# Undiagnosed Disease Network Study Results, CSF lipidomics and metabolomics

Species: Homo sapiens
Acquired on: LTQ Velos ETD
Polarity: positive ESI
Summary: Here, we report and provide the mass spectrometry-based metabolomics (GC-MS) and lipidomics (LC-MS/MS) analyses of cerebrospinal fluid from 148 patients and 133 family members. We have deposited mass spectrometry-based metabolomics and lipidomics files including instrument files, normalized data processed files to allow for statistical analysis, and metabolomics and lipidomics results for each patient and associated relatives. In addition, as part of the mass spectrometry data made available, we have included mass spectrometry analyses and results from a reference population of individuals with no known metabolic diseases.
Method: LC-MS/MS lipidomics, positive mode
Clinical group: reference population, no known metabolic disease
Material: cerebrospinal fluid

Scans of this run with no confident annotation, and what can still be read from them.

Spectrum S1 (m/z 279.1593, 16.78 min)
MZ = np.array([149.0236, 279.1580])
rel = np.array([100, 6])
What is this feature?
C16H23O4+; most likely C16H22O4 as [M+H]+. No structure assigned. Likely class: Benzene and substituted derivatives. Estimated probability 0.78.
Assigned peaks: 149.0236 C8H5O3+; 279.1580 C16H23O4+ (precursor)
Chance of each structure for C16H22O4 [M+H]+: Dibutyl phthalate, CCCCOC(=O)c1ccccc1C(=O)OCCCC, p=0.30; Diisobutyl phthalate, CC(C)COC(=O)c1ccccc1C(=O)OCC(C)C, p=0.07; Octyl hydrogen phthalate, CCCCCCCCOC(=O)c1ccccc1C(=O)O, p=0.07; other, p=0.56

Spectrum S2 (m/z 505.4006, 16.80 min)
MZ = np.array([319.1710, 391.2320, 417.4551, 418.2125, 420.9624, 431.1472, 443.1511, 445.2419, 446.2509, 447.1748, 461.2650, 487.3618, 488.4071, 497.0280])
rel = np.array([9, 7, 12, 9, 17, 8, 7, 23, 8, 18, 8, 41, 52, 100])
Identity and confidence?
Ion formula probably C30H53N2O4+. A better scan would help confirm this. Some main peaks are unassigned, so the spectrum may be mixed.

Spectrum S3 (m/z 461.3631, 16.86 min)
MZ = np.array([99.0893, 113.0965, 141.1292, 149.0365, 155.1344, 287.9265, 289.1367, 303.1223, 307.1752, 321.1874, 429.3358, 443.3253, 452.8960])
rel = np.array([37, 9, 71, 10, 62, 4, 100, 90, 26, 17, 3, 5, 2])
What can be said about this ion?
Ion formula probably C29H49O4+. A better scan would help confirm this. Some main peaks are unassigned, so the spectrum may be mixed.

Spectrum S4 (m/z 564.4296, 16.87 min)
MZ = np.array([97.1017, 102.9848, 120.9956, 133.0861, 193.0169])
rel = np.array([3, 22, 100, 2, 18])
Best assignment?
C30H62NO6S+; most likely C30H58O6S as [M+NH4]+. No structure assigned. Estimated probability 0.83.
Assigned peaks: 102.9848 C3H3O2S+; 120.9956 C3H5O3S+; 193.0169 C6H9O5S+
Chance of each structure for C30H58O6S [M+NH4]+: Propanoic acid, 3,3'-sulfonylbis-, didodecyl ester, CCCCCCCCCCCCOC(=O)CCS(=O)(=O)CCC(=O)OCCCCCCCCCCCC, p=0.46; other, p=0.54

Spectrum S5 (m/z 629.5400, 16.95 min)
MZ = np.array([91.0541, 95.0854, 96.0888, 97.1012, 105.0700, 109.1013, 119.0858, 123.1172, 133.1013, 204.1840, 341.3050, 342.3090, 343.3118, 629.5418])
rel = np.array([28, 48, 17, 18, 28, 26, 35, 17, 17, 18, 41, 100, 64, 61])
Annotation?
By mass alone: 133.1013 C10H13+, 123.1172 C9H15+, 119.0858 C9H11+, 109.1013 C8H13+, 105.0700 C8H9+, 97.1012 C7H13+, 95.0854 C7H11+, 91.0541 C7H7+.

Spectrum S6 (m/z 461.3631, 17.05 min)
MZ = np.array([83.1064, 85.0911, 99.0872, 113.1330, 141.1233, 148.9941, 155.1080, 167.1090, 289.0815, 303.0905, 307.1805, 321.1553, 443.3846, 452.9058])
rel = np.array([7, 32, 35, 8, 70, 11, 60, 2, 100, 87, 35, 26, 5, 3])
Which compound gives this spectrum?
Ion formula probably C29H49O4+. A better scan would help confirm this. Some main peaks are unassigned, so the spectrum may be mixed.

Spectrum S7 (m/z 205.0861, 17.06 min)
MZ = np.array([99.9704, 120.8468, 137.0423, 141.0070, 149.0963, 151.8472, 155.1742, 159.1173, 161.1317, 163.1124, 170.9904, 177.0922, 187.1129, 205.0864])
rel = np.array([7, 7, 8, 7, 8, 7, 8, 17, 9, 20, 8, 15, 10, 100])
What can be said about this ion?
Ion formula probably C12H13O3+. A better scan would help confirm this.

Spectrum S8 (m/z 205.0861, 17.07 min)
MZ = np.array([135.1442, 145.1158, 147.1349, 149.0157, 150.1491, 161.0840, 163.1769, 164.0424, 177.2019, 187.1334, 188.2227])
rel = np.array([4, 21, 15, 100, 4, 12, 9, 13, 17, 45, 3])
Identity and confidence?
Ion formula probably C12H13O3+. Some main peaks are unassigned, so the spectrum may be mixed.
